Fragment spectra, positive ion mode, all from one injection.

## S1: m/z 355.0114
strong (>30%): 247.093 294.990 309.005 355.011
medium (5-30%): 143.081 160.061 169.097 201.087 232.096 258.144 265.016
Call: Losses from the precursor: CH2O2 to 309.005, C2H4O2 to 294.990. Small ions: 143.081 C6H11N2O2+. No formula scored well. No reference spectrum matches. Retention time: 6.0 min.

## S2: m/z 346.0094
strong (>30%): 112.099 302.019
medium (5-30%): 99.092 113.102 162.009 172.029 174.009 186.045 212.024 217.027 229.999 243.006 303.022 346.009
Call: Losses from the precursor: CO2 to 302.019. Small ions: 99.092 C5H11N2+. No formula scored well. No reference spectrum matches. Retention time: 5.8 min.

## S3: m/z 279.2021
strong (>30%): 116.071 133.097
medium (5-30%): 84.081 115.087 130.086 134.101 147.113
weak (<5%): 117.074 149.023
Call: Candidate ion formulas, none certain: C11H27N4O4+, score 0.62. Top candidate: [M+H]+ of C11H26N4O4. Assuming C11H27N4O4+: assigned ions: 147.113 C6H15N2O2+, 133.097 C5H13N2O2+, 116.071 C5H10NO2+, 115.087 C5H11N2O+. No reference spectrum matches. Retention time: 6.4 min.

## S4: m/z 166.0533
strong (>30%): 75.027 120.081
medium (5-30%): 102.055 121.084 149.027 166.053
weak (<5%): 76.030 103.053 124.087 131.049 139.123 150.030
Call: Losses from the precursor: NH3 to 149.027. Peaks explained: 149.027 C5H9O3S+, 102.055 C4H8NO2+, 75.027 C3H7S+. Best ion formula, uncertain: C5H12NO3S+. Much of the strong signal is not assigned to this ion. Retention time: 5.6 min.

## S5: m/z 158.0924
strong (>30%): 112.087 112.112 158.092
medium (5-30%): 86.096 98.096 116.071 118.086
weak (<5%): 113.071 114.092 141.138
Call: Losses from the precursor: CH2O2 to 112.087. Peaks explained: 118.086 C5H12NO2+, 116.071 C5H10NO2+, 113.071 C5H9N2O+, 112.087 C5H10N3+, 86.096 C5H12N+. C6H12N3O2+; most likely C6H11N3O2 as [M+H]+. No structure assigned. Retention time: 6.2 min.

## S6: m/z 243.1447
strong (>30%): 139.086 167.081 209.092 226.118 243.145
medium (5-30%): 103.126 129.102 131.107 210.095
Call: Losses from the precursor: NH3 to 226.118. Main product ions: 226.118 C10H16N3O3+, 167.081 C8H11N2O2+, 139.086 C7H11N2O+, 131.107 C7H15O2+. Ion formula C10H19N4O3+; adduct and structure open. Retention time: 5.5 min.
Candidates for C10H18N4O3 [M+H]+, with the chance of each: 2-amino-N-(2-oxoazepan-3-yl)butanediamide, NC(=O)CC(N)C(=O)NC1CCCCNC1=O, p=0.29; 2-[5-(4-aminobutyl)-3,6-dioxopiperazin-2-yl]acetamide, NCCCCC1NC(=O)C(CC(N)=O)NC1=O (in silico), p=0.03; not listed, p=0.68

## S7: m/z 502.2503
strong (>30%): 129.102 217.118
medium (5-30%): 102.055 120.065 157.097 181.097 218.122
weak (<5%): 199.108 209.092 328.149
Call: Peaks explained: 217.118 C9H17N2O4+, 181.097 C9H13N2O2+, 157.097 C7H13N2O2+, 129.102 C6H13N2O+, 120.065 C4H10NO3+, 102.055 C4H8NO2+. C21H36N5O9+; most likely C21H35N5O9 as [M+H]+. No structure assigned. Retention time: 5.7 min.

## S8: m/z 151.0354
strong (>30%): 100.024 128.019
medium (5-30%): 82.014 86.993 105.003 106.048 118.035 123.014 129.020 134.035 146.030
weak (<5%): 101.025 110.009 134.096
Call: Reads as magnesium adduct ion (MgC5H7N2O2+). Retention time: 5.6 min.

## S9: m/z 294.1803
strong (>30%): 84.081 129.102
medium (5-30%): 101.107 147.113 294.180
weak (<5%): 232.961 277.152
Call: Tentatively Lysylphenylalanine, NCCCCC(N)C(=O)NC(Cc1ccccc1)C(=O)O or a related isomer (C15H23N3O3, [M+H]+). Retention time: 6.0 min.
Candidates for C15H23N3O3 [M+H]+, with the chance of each: Lysylphenylalanine, NCCCCC(N)C(=O)NC(Cc1ccccc1)C(=O)O, p=0.59; phenylalanyllysine, NCCCCC(NC(=O)C(N)Cc1ccccc1)C(=O)O, p=0.06; not listed, p=0.35

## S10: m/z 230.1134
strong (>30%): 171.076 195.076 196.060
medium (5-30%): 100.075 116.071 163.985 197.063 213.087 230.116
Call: Losses from the precursor: NH3 to 213.087, H2O + NH3 to 195.076. Fragment formulas: 213.087 C9H13N2O4+, 195.076 C9H11N2O3+, 171.076 C7H11N2O3+, 116.071 C5H10NO2+. Ion formula C9H16N3O4+; adduct and structure open. Retention time: 5.7 min.

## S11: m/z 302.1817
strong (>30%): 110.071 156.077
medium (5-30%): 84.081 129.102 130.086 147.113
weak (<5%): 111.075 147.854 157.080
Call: Candidate ion formulas, none certain: C12H24N5O4+, score 0.59. Top candidate: [M+H]+ of C12H23N5O4. Assuming C12H24N5O4+: peaks explained: 156.077 C6H10N3O2+, 147.113 C6H15N2O2+, 110.071 C5H8N3+. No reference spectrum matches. Retention time: 6.4 min.

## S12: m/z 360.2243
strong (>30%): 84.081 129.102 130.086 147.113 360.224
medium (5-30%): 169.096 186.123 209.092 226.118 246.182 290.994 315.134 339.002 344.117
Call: Main product ions: 147.113 C6H15N2O2+, 130.086 C6H12NO2+, 129.102 C6H13N2O+, 84.081 C5H10N+. Tentatively Asn-Val-Lys, CC(C)C(NC(=O)C(N)CC(N)=O)C(=O)NC(CCCCN)C(=O)O or a related isomer (C15H29N5O5, [M+H]+). Retention time: 6.5 min.
Candidates for C15H29N5O5 [M+H]+, with the chance of each: Asn-Val-Lys, CC(C)C(NC(=O)C(N)CC(N)=O)C(=O)NC(CCCCN)C(=O)O, p=0.41; valylasparagyllysine, CC(C)C(N)C(=O)NC(CC(N)=O)C(=O)NC(CCCCN)C(=O)O, p=0.03; not listed, p=0.56

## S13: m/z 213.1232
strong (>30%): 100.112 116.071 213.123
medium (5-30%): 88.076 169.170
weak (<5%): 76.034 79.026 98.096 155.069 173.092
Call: Fragment formulas: 116.071 C5H10NO2+, 100.112 C6H14N+, 88.076 C4H10NO+. C10H17N2O3+; most likely C10H16N2O3 as [M+H]+. No structure assigned. Class: Carboxylic acids and derivatives. Retention time: 5.9 min.
Candidates for C10H16N2O3 [M+H]+, with the chance of each: Pro-Pro, O=C(O)C1CCCN1C(=O)C1CCCN1, p=0.45; not listed, p=0.55

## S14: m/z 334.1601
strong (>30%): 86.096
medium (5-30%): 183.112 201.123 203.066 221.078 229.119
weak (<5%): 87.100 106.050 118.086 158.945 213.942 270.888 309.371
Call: Best ion formula, uncertain: C13H24N3O7+. This scan alone may not settle the call. Retention time: 5.6 min.
Candidates for C13H23N3O7 [M+H]+, with the chance of each: Ile-Asp-Ser, CCC(C)C(N)C(=O)NC(CC(=O)O)C(=O)NC(CO)C(=O)O, p=0.28; Leu-Asp-Ser, CC(C)CC(N)C(=O)NC(CC(=O)O)C(=O)NC(CO)C(=O)O, p=0.13; Ile-Ser-Asp, CCC(C)C(N)C(=O)NC(CO)C(=O)NC(CC(=O)O)C(=O)O, p=0.04; Leu-Ser-Asp, CC(C)CC(N)C(=O)NC(CO)C(=O)NC(CC(=O)O)C(=O)O, p=0.03; not listed, p=0.52

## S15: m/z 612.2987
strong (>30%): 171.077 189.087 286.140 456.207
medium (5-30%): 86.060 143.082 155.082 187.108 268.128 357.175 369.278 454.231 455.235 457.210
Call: Small ions: 171.077 C7H11N2O3+, 155.082 C7H11N2O2+, 143.082 C6H11N2O2+, 86.060 C4H8NO+. No formula scored well. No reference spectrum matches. Retention time: 6.3 min.

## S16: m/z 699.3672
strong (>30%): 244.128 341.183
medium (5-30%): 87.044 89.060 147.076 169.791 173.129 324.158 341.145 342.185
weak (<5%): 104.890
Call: Small ions: 173.129 C8H17N2O2+, 147.076 C5H11N2O3+, 89.060 C4H9O2+, 87.044 C4H7O2+. No formula scored well. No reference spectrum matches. Retention time: 6.1 min.

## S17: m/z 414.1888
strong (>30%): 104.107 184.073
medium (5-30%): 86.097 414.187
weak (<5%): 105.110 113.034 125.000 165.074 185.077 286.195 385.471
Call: Peaks explained: 184.073 C5H15NO4P+, 104.107 C5H14NO+, 86.097 C5H12N+. Tentatively the lipid LPC 8:1;O2 (C16H32NO9P, [M+H]+). Retention time: 5.9 min.

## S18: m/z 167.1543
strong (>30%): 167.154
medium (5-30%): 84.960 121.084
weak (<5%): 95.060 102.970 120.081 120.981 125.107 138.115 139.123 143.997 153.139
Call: Losses from the precursor: C2H4 to 139.123. Main product ions: 153.139 C9H17N2+, 139.123 C8H15N2+, 95.060 C5H7N2+. Best ion formula, uncertain: C10H19N2+. Retention time: 6.6 min.

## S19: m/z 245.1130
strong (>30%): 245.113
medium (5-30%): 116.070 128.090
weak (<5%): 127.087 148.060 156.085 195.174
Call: Losses from the precursor: C5H7NO3 to 116.070. Small ions: 127.087 C6H11N2O+, 116.070 C5H10NO2+. No formula scored well. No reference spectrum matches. Retention time: 5.7 min.

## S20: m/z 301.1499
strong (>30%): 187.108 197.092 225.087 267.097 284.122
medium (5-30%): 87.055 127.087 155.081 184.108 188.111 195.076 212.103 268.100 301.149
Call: Losses from the precursor: NH3 to 284.122. Peaks explained: 225.087 C10H13N2O4+, 197.092 C9H13N2O3+, 187.108 C8H15N2O3+, 127.087 C6H11N2O+. Ion formula C12H21N4O5+; adduct and structure open. Retention time: 5.7 min.

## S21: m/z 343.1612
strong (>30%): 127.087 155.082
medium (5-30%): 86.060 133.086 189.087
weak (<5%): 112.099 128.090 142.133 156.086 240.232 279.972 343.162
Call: Peaks explained: 189.087 C7H13N2O4+, 155.082 C7H11N2O2+, 133.086 C6H13O3+, 127.087 C6H11N2O+, 86.060 C4H8NO+. C14H23N4O6+; most likely C14H22N4O6 as [M+H]+. No structure assigned. Retention time: 6.2 min.
Candidates for C14H22N4O6 [M+H]+, with the chance of each: NCC(=O)N1CCCC1C(=O)N1CC(O)CC1C(=O)NCC(=O)O (in silico), p=0.16; NCC(=O)N1CCCC1C(=O)N1CCC(O)C1C(=O)NCC(=O)O (in silico), p=0.04; not listed, p=0.80

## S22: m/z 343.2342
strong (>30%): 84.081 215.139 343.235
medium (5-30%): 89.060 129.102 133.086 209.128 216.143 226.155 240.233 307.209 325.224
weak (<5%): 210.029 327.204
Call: Fragments: 226.155 C11H20N3O2+, 215.139 C10H19N2O3+, 84.081 C5H10N+. Tentatively Lys-Pro-Val, CC(C)C(NC(=O)C1CCCN1C(=O)C(N)CCCCN)C(=O)O or a related isomer (C16H30N4O4, [M+H]+). Retention time: 6.6 min.
Candidates for C16H30N4O4 [M+H]+, with the chance of each: Lys-Pro-Val, CC(C)C(NC(=O)C1CCCN1C(=O)C(N)CCCCN)C(=O)O, p=0.61; not listed, p=0.39

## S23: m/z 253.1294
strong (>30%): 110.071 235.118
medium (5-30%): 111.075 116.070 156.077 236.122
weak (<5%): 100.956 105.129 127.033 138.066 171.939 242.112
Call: Losses from the precursor: H2O to 235.118. Peaks explained: 235.118 C11H15N4O2+, 156.077 C6H10N3O2+, 110.071 C5H8N3+. Tentatively Histidylproline, NC(Cc1c[nH]cn1)C(=O)N1CCCC1C(=O)O or a related isomer (C11H16N4O3, [M+H]+). Retention time: 6.6 min.
Candidates for C11H16N4O3 [M+H]+, with the chance of each: Histidylproline, NC(Cc1c[nH]cn1)C(=O)N1CCCC1C(=O)O, p=0.53; Pro-His, O=C(O)C(Cc1cnc[nH]1)NC(=O)C1CCCN1, p=0.03; not listed, p=0.44

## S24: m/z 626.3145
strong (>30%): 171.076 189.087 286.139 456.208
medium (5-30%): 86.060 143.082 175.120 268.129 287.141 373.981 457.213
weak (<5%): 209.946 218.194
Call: Main product ions: 456.208 C19H30N5O8+, 286.139 C12H20N3O5+, 189.087 C7H13N2O4+. Best ion formula, uncertain: C27H44N7O10+. Retention time: 6.2 min.

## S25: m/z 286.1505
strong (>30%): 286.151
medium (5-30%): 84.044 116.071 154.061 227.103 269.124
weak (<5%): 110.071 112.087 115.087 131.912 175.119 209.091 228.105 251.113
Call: Losses from the precursor: NH3 to 269.124, H2O + NH3 to 251.113. Assigned ions: 227.103 C10H15N2O4+, 154.061 C6H8N3O2+, 116.071 C5H10NO2+, 84.044 C4H6NO+. C11H20N5O4+; most likely C11H19N5O4 as [M+H]+. No structure assigned. Retention time: 5.8 min.
Candidates for C11H19N5O4 [M+H]+, with the chance of each: NC(N)=NCCCC(NC(=O)C1CCC(=O)N1)C(=O)O, p=0.17; not listed, p=0.83

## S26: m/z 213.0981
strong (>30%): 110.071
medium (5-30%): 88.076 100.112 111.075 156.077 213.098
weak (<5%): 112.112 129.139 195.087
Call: Assigned ions: 156.077 C6H10N3O2+, 110.071 C5H8N3+, 88.076 C4H10NO+. Tentatively Histidylglycine, NC(Cc1c[nH]cn1)C(=O)NCC(=O)O or a related isomer (C8H12N4O3, [M+H]+). Retention time: 6.4 min.
Candidates for C8H12N4O3 [M+H]+, with the chance of each: Histidylglycine, NC(Cc1c[nH]cn1)C(=O)NCC(=O)O, p=0.64; not listed, p=0.36

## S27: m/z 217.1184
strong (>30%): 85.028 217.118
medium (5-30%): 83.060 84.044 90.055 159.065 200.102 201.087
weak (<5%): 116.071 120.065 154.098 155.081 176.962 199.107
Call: Fragments: 201.087 C8H13N2O4+, 90.055 C3H8NO2+, 85.028 C4H5O2+. Best ion formula, uncertain: C9H17N2O4+. Retention time: 5.6 min.

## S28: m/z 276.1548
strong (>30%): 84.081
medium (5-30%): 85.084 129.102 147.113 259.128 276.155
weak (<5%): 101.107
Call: Peaks explained: 259.128 C11H19N2O5+, 147.113 C6H15N2O2+, 129.102 C6H13N2O+, 84.081 C5H10N+. Tentatively lysylglutamic acid, NCCCCC(N)C(=O)NC(CCC(=O)O)C(=O)O or a related isomer (C11H21N3O5, [M+H]+). Retention time: 6.5 min.
Candidates for C11H21N3O5 [M+H]+, with the chance of each: lysylglutamic acid, NCCCCC(N)C(=O)NC(CCC(=O)O)C(=O)O, p=0.52; gamma-Glutamyllysine, NCCCCC(NC(=O)CCC(N)C(=O)O)C(=O)O, p=0.03; not listed, p=0.45

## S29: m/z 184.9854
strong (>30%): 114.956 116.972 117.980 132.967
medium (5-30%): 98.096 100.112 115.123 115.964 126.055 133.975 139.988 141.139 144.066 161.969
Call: Reads as inorganic or metal-containing ion. Retention time: 5.5 min.

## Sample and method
Sample origin: Homo sapiens
Acquired on: Q Exactive
Treatment: tobramycin
Extract: methanol, then water/methanol 4:1
Clinical group: cystic fibrosis
Method: HILIC positive DDA Q Exactive
Material: sputum
Project: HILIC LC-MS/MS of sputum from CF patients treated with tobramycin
